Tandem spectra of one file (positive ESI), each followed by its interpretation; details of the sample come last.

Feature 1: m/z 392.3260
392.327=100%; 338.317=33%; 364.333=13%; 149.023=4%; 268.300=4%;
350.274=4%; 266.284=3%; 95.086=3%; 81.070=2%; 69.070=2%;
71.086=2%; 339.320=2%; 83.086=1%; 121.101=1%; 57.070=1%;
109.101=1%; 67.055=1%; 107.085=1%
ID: Losses from the precursor: CO to 364.333. Small ions: 95.086 C7H11+, 81.070 C6H9+, 69.070 C5H9+. Formula candidates: C23H42N3O2+ (81% of fragment height). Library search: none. Observed at 5.8 min.

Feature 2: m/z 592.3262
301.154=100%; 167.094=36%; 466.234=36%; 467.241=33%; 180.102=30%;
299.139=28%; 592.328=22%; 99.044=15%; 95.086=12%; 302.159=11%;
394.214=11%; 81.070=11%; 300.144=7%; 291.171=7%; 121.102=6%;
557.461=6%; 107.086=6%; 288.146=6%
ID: Small ions: 107.086 C8H11+, 95.086 C7H11+, 81.070 C6H9+. No formula scored well. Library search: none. Observed at 6.3 min.

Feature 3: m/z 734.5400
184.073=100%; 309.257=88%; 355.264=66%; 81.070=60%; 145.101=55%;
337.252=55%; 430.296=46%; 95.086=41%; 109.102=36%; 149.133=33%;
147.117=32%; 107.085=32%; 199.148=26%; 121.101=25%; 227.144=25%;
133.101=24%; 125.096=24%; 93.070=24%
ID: Small ions: 149.133 C11H17+, 147.117 C11H15+, 145.101 C11H13+, 109.102 C8H13+, 107.085 C8H11+, 95.086 C7H11+, 93.070 C7H9+, 81.070 C6H9+. No formula scored well. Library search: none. Observed at 6.2 min.

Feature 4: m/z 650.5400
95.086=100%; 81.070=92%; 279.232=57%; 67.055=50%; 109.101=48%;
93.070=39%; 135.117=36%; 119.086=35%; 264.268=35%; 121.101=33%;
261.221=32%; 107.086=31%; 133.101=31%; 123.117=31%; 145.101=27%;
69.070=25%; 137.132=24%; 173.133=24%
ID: Small ions: 173.133 C13H17+, 145.101 C11H13+, 137.132 C10H17+, 135.117 C10H15+, 123.117 C9H15+, 119.086 C9H11+, 109.101 C8H13+, 107.086 C8H11+, 95.086 C7H11+, 93.070 C7H9+, 81.070 C6H9+, 69.070 C5H9+, 67.055 C5H7+. No formula scored well. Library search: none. Observed at 6.3 min.

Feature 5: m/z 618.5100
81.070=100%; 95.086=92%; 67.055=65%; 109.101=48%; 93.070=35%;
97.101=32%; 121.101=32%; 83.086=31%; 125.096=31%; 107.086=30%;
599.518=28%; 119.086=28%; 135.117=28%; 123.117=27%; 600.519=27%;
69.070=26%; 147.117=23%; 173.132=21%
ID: Best ion formula, uncertain: C38H68NO5+. Estimated probability 0.56. Observed at 6.2 min.
Fragment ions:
  67.055 = C5H7+
  69.070 = C5H9+
  81.070 = C6H9+
  83.086 = C6H11+
  93.070 = C7H9+
  95.086 = C7H11+
  97.101 = C7H13+
  107.086 = C8H11+
  109.101 = C8H13+
  119.086 = C9H11+
  123.117 = C9H15+
  125.096 = C8H13O+
  135.117 = C10H15+
  147.117 = C11H15+
  173.132 = C13H17+

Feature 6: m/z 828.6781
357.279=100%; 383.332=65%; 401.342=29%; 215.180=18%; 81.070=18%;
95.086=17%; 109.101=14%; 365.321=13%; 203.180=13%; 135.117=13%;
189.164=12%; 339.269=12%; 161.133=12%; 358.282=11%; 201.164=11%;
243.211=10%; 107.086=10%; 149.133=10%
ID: Small ions: 161.133 C12H17+, 149.133 C11H17+, 135.117 C10H15+, 109.101 C8H13+, 107.086 C8H11+, 95.086 C7H11+, 81.070 C6H9+. No formula scored well. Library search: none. Observed at 6.4 min.

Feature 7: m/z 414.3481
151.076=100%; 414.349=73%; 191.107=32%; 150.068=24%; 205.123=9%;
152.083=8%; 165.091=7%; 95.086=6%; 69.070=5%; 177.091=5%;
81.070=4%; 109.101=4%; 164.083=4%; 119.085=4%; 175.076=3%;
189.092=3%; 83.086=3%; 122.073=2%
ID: Small ions: 95.086 C7H11+. Formula candidates: C24H49NO2P+ (100% of fragment height). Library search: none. Observed at 6.4 min.

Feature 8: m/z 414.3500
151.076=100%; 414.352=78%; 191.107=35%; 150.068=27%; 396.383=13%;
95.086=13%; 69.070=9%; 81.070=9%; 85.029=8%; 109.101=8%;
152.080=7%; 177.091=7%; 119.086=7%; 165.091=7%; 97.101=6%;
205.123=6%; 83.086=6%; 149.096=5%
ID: Small ions: 119.086 C9H11+, 109.101 C8H13+, 97.101 C7H13+, 95.086 C7H11+, 85.029 C4H5O2+, 83.086 C6H11+, 81.070 C6H9+, 69.070 C5H9+. Formula candidates: C24H49NO2P+ (91% of fragment height). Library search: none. Observed at 5.9 min.

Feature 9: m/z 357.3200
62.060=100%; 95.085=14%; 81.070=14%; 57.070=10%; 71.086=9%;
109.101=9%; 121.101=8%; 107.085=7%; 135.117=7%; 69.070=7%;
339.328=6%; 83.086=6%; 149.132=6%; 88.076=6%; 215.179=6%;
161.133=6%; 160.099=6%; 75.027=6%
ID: Small ions: 149.132 C11H17+, 135.117 C10H15+, 109.101 C8H13+, 107.085 C8H11+, 95.085 C7H11+, 88.076 C4H10NO+, 83.086 C6H11+, 81.070 C6H9+, 71.086 C5H11+, 69.070 C5H9+, 62.060 C2H8NO+, 57.070 C4H9+. No formula scored well. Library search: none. Observed at 6.0 min.

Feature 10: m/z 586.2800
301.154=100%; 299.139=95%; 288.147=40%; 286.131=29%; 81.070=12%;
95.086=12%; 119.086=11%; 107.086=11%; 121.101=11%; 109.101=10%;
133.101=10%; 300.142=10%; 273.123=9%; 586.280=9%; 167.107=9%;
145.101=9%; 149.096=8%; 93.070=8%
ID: Small ions: 145.101 C11H13+, 119.086 C9H11+, 109.101 C8H13+, 107.086 C8H11+, 95.086 C7H11+, 93.070 C7H9+, 81.070 C6H9+. No formula scored well. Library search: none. Observed at 6.0 min.

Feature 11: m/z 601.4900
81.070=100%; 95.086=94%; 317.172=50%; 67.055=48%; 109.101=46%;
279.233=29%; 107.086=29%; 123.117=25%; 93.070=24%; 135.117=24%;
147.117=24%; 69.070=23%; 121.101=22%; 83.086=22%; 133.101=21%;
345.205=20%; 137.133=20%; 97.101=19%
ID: Small ions: 147.117 C11H15+, 137.133 C10H17+, 135.117 C10H15+, 123.117 C9H15+, 109.101 C8H13+, 107.086 C8H11+, 97.101 C7H13+, 95.086 C7H11+, 93.070 C7H9+, 83.086 C6H11+, 81.070 C6H9+, 69.070 C5H9+, 67.055 C5H7+. No formula scored well. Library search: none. Observed at 6.3 min.

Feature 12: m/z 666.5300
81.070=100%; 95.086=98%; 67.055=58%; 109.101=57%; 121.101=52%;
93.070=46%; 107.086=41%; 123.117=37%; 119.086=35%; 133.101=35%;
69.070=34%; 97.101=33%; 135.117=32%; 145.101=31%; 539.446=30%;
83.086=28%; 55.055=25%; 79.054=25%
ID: Best ion formula, uncertain: C39H72NO7+. Observed at 6.0 min.
Fragment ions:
  55.055 = C4H7+
  67.055 = C5H7+
  69.070 = C5H9+
  79.054 = C6H7+
  81.070 = C6H9+
  83.086 = C6H11+
  93.070 = C7H9+
  95.086 = C7H11+
  97.101 = C7H13+
  107.086 = C8H11+
  109.101 = C8H13+
  119.086 = C9H11+
  123.117 = C9H15+
  135.117 = C10H15+
  145.101 = C11H13+
  539.446 = C36H59O3+

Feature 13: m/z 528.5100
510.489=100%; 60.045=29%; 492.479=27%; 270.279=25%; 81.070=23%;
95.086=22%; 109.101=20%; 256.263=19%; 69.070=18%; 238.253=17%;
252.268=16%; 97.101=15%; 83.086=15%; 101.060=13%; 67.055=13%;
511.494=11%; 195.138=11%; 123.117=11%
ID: Small ions: 123.117 C9H15+, 109.101 C8H13+, 97.101 C7H13+, 95.086 C7H11+, 83.086 C6H11+, 81.070 C6H9+, 69.070 C5H9+, 67.055 C5H7+, 60.045 C2H6NO+. No formula scored well. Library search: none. Observed at 6.6 min.

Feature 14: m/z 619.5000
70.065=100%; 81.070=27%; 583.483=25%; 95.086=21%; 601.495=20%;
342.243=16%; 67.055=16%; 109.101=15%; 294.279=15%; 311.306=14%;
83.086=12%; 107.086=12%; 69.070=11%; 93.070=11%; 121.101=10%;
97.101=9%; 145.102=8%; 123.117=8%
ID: Small ions: 145.102 C11H13+, 123.117 C9H15+, 109.101 C8H13+, 107.086 C8H11+, 97.101 C7H13+, 95.086 C7H11+, 93.070 C7H9+, 83.086 C6H11+, 81.070 C6H9+, 70.065 C4H8N+, 69.070 C5H9+, 67.055 C5H7+. Often a marker: 70.065 (proline immonium); isomers are possible. No formula scored well. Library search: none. Observed at 6.0 min.

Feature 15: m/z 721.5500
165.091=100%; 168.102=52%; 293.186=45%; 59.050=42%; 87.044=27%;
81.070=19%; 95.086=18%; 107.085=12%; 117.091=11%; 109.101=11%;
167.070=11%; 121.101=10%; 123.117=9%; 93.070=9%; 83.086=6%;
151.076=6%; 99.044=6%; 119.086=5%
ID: Small ions: 123.117 C9H15+, 119.086 C9H11+, 109.101 C8H13+, 107.085 C8H11+, 95.086 C7H11+, 93.070 C7H9+, 87.044 C4H7O2+, 83.086 C6H11+, 81.070 C6H9+, 59.050 C3H7O+. Formula candidates: C38H78N2O8P+ (100% of fragment height). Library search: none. Observed at 6.6 min.

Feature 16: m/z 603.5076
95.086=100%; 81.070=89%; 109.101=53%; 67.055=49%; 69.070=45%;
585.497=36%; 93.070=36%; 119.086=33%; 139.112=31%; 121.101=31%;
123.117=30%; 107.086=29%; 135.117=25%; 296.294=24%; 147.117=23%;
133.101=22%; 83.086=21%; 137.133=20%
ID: Losses from the precursor: H2O to 585.497. Small ions: 147.117 C11H15+, 137.133 C10H17+, 135.117 C10H15+, 123.117 C9H15+, 119.086 C9H11+, 109.101 C8H13+, 107.086 C8H11+, 95.086 C7H11+, 93.070 C7H9+, 83.086 C6H11+, 81.070 C6H9+, 69.070 C5H9+, 67.055 C5H7+. Formula candidates: C37H67N2O4+ (100% of fragment height). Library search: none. Observed at 6.0 min.

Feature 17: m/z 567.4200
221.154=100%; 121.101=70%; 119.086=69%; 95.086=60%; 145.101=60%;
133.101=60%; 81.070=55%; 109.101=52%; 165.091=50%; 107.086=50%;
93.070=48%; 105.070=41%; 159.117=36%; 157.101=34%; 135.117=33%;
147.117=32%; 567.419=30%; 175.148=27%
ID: Likely formula C40H54O2 ([M+H]+, ion C40H55O2+). Likely class: Prenol lipids. Estimated probability 0.80. Observed at 5.9 min.
Candidates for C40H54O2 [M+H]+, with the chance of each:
  Diatoxanthin, CC(C#CC1=C(C)CC(O)CC1(C)C)=CC=CC(C)=CC=CC=C(C)C=CC=C(C)C=CC1=C(C)CC(O)CC1(C)C, p=0.07
  CC(C#CC1=C(C)CCCC1(C)C)=CC=CC(C)=CC=CC=C(C)C=CC=C(C)C=CC12OC(CC1(C)C)CC2(C)O (in silico), p=0.03
  other, p=0.90
Fragment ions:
  81.070 = C6H9+
  93.070 = C7H9+
  95.086 = C7H11+
  105.070 = C8H9+
  107.086 = C8H11+
  109.101 = C8H13+
  119.086 = C9H11+
  135.117 = C10H15+
  145.101 = C11H13+
  147.117 = C11H15+
  157.101 = C12H13+
  159.117 = C12H15+
  165.091 = C10H13O2+
  175.148 = C13H19+
  221.154 = C14H21O2+
  567.419 = C40H55O2+ (precursor)

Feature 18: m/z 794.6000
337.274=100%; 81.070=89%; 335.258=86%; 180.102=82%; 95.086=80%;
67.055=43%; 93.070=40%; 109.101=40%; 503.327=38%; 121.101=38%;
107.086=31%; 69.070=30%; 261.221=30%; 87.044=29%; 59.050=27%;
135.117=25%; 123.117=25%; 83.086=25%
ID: Likely formula C46H84NO7P ([M+H]+, ion C46H85NO7P+). This scan alone may not settle the call. Estimated probability 0.77. Observed at 6.4 min.
Fragment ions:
  59.050 = C3H7O+
  67.055 = C5H7+
  69.070 = C5H9+
  81.070 = C6H9+
  83.086 = C6H11+
  87.044 = C4H7O2+
  93.070 = C7H9+
  95.086 = C7H11+
  107.086 = C8H11+
  109.101 = C8H13+
  123.117 = C9H15+
  135.117 = C10H15+
  180.102 = C10H14NO2+
  261.221 = C18H29O+
  335.258 = C21H35O3+
  337.274 = C21H37O3+

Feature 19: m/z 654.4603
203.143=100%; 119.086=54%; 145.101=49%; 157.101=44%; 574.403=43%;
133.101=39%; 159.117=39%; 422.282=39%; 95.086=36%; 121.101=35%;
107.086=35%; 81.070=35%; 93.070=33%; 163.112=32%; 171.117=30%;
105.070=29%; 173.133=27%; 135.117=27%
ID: Small ions: 173.133 C13H17+, 171.117 C13H15+, 159.117 C12H15+, 157.101 C12H13+, 145.101 C11H13+, 135.117 C10H15+, 119.086 C9H11+, 107.086 C8H11+, 105.070 C8H9+, 95.086 C7H11+, 93.070 C7H9+, 81.070 C6H9+. No formula scored well. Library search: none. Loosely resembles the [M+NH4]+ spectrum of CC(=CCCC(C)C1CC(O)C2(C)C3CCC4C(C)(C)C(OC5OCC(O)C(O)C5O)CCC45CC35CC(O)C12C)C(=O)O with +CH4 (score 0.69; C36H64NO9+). Observed at 6.4 min.

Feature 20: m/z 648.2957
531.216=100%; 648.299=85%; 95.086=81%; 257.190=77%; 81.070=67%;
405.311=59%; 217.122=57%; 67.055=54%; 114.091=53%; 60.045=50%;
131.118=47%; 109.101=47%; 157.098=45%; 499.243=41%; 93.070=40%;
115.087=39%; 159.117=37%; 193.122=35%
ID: Small ions: 159.117 C12H15+, 115.087 C5H11N2O+, 109.101 C8H13+, 95.086 C7H11+, 93.070 C7H9+, 81.070 C6H9+, 67.055 C5H7+, 60.045 C2H6NO+. No formula scored well. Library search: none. Observed at 6.5 min.

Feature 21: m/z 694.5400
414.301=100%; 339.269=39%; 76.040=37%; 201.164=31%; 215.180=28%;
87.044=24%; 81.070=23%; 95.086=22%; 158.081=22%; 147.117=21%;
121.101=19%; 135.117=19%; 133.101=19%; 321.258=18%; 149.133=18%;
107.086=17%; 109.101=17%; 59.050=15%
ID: Small ions: 149.133 C11H17+, 147.117 C11H15+, 135.117 C10H15+, 109.101 C8H13+, 107.086 C8H11+, 95.086 C7H11+, 87.044 C4H7O2+, 81.070 C6H9+, 76.040 C2H6NO2+, 59.050 C3H7O+. Formula candidates: C44H72NO5+ (96% of fragment height); C37H77NO8P+ (100% of fragment height). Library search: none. Observed at 6.5 min.

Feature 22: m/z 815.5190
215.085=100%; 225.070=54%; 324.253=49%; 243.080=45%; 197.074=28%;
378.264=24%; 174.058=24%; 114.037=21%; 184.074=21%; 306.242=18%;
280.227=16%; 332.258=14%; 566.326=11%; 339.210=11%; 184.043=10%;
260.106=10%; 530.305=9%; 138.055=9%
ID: No formula scored well. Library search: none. Observed at 5.9 min.

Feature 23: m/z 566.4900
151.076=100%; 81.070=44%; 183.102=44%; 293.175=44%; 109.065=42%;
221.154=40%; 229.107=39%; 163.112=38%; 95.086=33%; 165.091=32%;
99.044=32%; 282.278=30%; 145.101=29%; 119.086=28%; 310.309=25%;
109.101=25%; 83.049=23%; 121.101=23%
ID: Small ions: 145.101 C11H13+, 119.086 C9H11+, 109.101 C8H13+, 95.086 C7H11+, 83.049 C5H7O+, 81.070 C6H9+. Formula candidates: C33H64N3O4+ (96% of fragment height). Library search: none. Observed at 6.4 min.

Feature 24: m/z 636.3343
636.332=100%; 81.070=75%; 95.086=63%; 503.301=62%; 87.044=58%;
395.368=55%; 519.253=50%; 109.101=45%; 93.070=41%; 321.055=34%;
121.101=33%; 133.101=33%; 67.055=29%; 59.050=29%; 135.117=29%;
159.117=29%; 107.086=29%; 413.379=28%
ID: Small ions: 159.117 C12H15+, 135.117 C10H15+, 109.101 C8H13+, 107.086 C8H11+, 95.086 C7H11+, 93.070 C7H9+, 87.044 C4H7O2+, 81.070 C6H9+, 67.055 C5H7+, 59.050 C3H7O+. Formula candidates: C26H55NO14P+ (100% of fragment height). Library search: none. Observed at 6.4 min.

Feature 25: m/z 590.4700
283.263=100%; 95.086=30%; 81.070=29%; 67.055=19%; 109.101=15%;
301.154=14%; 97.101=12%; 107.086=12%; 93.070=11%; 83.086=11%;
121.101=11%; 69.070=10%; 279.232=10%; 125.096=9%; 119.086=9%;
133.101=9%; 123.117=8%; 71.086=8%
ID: Small ions: 123.117 C9H15+, 119.086 C9H11+, 109.101 C8H13+, 107.086 C8H11+, 97.101 C7H13+, 95.086 C7H11+, 93.070 C7H9+, 83.086 C6H11+, 81.070 C6H9+, 71.086 C5H11+, 69.070 C5H9+, 67.055 C5H7+. No formula scored well. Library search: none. Observed at 5.9 min.

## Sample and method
Organism: Homo sapiens
Instrument: Q Exactive
Run details: method: C18 positive ESI, Q Exactive; clinical group: healthy; material: feces; extract: ethanol-water (9:1)
Dataset: Amerindians UrbanizationGradient
